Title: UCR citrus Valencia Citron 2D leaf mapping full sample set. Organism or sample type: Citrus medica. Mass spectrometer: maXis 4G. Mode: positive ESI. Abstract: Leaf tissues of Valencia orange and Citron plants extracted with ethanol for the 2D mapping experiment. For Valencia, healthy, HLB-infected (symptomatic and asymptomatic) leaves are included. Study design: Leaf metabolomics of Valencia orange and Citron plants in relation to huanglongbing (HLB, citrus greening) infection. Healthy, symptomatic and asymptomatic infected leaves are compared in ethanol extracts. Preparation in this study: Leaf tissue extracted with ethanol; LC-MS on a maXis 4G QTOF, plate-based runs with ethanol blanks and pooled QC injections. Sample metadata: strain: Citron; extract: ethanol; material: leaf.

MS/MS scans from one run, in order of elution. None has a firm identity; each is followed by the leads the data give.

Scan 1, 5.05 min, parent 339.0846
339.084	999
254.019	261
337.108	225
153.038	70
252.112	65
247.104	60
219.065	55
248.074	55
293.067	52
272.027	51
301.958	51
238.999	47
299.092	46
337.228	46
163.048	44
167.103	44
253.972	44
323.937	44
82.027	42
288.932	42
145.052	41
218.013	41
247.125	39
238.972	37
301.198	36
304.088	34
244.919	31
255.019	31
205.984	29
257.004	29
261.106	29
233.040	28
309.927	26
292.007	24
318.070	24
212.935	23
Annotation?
Best ion formula, uncertain: C17H16NaO6+.

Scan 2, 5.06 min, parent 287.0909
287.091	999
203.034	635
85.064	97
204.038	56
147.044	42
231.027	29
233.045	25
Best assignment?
[M+H]+ of C16H14O5, probably Oxypeucedanin, CC1(C)OC1COc1c2ccoc2cc2oc(=O)ccc12. Likely class: Coumarins and derivatives.
Possible structures for C16H14O5 [M+H]+ (probability): Oxypeucedanin, CC1(C)OC1COc1c2ccoc2cc2oc(=O)ccc12: 0.84 | Pabulenol, C=C(C)C(O)COc1c2ccoc2cc2oc(=O)ccc12: 0.03 | not listed: 0.13
Assigned peaks: 85.064 = C5H9O+ | 147.044 = C9H7O2+ | 203.034 = C11H7O4+ loss of C5H8O | 231.027 = C12H7O5+ loss of C4H8 | 287.091 = C16H15O5+ (precursor)

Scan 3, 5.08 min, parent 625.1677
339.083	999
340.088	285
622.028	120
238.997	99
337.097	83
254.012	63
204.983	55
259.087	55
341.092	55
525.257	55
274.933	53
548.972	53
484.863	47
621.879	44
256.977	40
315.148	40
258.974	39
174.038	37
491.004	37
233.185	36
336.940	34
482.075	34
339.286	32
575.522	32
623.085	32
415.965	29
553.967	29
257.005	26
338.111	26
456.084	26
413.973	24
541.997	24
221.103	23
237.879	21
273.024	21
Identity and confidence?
Best ion formula, uncertain: C33H30NaO11+. Likely class: Coumarins and derivatives. This scan alone may not settle the call.
Possible structures for C33H30O11 [M+Na]+ (probability): COc1c2c(c(OCC3OC3(C)C)c3occc13)OC1(C=C2)OC(COc2c3ccoc3cc3oc(=O)ccc23)C(C)(C)O1: 0.08 | C=C(C)C(COc1c2occc2c(OC)c2ccc(=O)oc12)OC(C)(C)C(O)COc1c2ccoc2cc2oc(=O)ccc12: 0.04 | not listed: 0.88
Assigned peaks: 204.983 = C2H5O11+

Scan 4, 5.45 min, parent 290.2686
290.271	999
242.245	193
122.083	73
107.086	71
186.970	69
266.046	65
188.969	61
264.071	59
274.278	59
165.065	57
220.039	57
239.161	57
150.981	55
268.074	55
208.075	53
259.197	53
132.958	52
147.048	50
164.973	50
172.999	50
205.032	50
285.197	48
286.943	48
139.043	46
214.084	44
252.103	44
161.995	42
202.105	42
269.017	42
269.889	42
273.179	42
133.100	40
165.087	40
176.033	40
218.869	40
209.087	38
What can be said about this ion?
Best ion formula, uncertain: C16H36NO3+.

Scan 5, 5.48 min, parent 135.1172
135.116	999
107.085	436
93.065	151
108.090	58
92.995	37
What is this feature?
Likely formula C10H16O ([M+H-H2O]+, ion C10H15+). This scan alone may not settle the call.
Possible structures for C10H16O [M+H-H2O]+ (probability): Carveol, C=C(C)C1CC=C(C)C(O)C1: 0.11 | Verbenol, CC1=CC(O)C2CC1C2(C)C: 0.08 | C=C(C)C1CCC(C)=CC1O: 0.04 | Myrtenol, CC1(C)C2CC=C(CO)C1C2: 0.03 | Pinocarveol, C=C1C(O)CC2CC1C2(C)C: 0.03 | not listed: 0.71
Assigned peaks: 107.085 = C8H11+ loss of C2H4 | 135.116 = C10H15+ (precursor)

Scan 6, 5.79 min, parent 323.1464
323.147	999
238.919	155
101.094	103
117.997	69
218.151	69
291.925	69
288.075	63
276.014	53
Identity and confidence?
Best ion formula, uncertain: C17H23O6+. Possibly formed in the source.

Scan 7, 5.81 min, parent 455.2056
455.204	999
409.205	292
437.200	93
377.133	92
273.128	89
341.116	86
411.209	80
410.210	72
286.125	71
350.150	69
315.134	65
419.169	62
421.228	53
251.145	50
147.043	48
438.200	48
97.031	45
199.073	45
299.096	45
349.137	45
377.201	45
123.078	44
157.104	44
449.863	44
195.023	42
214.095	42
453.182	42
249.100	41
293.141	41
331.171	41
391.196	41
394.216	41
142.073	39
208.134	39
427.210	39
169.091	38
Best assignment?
Best ion formula, uncertain: C26H31O7+. This scan alone may not settle the call.

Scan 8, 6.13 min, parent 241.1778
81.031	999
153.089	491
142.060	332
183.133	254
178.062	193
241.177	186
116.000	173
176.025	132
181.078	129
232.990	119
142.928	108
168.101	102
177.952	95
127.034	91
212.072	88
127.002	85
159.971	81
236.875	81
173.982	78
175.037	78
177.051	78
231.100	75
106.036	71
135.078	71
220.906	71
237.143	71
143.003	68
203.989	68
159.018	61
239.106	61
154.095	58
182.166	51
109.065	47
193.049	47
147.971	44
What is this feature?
No confident formula. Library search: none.

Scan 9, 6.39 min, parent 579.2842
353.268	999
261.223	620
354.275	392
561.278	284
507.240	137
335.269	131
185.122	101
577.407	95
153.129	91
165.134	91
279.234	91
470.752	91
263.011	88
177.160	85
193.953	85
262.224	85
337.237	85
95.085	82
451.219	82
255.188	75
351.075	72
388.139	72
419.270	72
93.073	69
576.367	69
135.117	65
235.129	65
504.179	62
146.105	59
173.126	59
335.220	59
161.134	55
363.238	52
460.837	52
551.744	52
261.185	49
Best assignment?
Best ion formula, uncertain: C27H47O11S+. This scan alone may not settle the call.
Assigned peaks: 95.085 = C7H11+ | 135.117 = C10H15+ | 261.223 = C15H33OS+ | 335.220 = C20H31O4+ | 351.075 = C13H19O9S+ | 353.268 = C21H37O4+ | 363.238 = C18H35O7+ | 451.219 = C20H35O11+ | 507.240 = C27H39O7S+ loss of H8O4

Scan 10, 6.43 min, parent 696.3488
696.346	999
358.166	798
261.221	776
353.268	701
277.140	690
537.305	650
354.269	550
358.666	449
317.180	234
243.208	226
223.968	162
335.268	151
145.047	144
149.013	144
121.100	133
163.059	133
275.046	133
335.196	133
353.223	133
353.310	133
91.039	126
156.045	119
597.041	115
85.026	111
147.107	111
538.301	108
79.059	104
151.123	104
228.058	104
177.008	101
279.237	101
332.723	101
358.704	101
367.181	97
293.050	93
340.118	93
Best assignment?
No confident formula. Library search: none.

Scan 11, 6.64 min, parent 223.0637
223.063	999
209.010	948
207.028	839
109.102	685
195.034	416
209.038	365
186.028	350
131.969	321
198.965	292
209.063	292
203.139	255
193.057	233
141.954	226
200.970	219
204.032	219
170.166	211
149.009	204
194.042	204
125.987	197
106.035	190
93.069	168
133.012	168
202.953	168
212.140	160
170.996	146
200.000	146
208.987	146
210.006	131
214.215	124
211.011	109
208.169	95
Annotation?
Reads as siloxane background ion. This scan alone may not settle the call.

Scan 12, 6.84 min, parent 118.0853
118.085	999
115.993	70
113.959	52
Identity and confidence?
Best ion formula, uncertain: C5H12NO2+. This scan alone may not settle the call.

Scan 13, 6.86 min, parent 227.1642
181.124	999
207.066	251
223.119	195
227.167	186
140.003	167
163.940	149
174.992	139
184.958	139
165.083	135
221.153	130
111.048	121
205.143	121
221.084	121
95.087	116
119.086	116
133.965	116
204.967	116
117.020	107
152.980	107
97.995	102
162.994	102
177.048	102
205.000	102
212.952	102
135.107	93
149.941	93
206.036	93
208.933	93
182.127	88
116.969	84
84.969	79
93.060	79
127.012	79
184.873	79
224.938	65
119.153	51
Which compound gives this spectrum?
Composition C13H23O3+; not identified further. This scan alone may not settle the call. Much of the strong signal is not assigned to this ion.

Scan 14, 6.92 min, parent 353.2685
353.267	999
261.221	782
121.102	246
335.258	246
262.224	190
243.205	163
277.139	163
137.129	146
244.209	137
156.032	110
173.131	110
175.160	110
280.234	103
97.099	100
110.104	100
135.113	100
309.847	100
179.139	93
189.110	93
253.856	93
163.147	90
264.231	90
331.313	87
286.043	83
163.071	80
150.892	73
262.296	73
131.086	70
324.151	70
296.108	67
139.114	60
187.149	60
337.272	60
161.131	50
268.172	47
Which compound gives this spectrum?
Likely formula C21H36O4 ([M+H]+, ion C21H37O4+).

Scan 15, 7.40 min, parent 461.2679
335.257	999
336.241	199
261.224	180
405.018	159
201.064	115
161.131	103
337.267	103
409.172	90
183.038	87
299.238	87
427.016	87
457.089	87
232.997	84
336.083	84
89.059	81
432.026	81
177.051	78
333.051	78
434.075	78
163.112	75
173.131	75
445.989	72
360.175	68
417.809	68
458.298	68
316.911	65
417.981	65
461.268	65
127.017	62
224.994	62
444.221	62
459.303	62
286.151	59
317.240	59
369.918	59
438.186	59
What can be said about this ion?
Best ion formula, uncertain: C23H42O7P+. This scan alone may not settle the call.
Possible structures for C23H41O7P [M+H]+ (probability): CCC=CCC=CCC=CCCCCCCCC(=O)OCC(O)COP(=O)(O)OCC: 0.28 | CCCCCC=CCC=CCC=CCCCCC(=O)OCC(O)COP(=O)(O)OCC: 0.21 | not listed: 0.51
Assigned peaks: 89.059 = C4H9O2+ | 161.131 = C12H17+ | 163.112 = C11H15O+ | 173.131 = C13H17+ | 299.238 = C21H31O+ | 335.257 = C21H35O3+ | 461.268 = C23H42O7P+ (precursor)

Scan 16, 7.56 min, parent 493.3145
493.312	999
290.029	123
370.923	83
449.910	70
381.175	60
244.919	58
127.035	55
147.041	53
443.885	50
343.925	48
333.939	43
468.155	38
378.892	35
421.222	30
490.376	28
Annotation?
Composition C26H46NaO7+; not identified further. Another ion of the same compound would help confirm this.
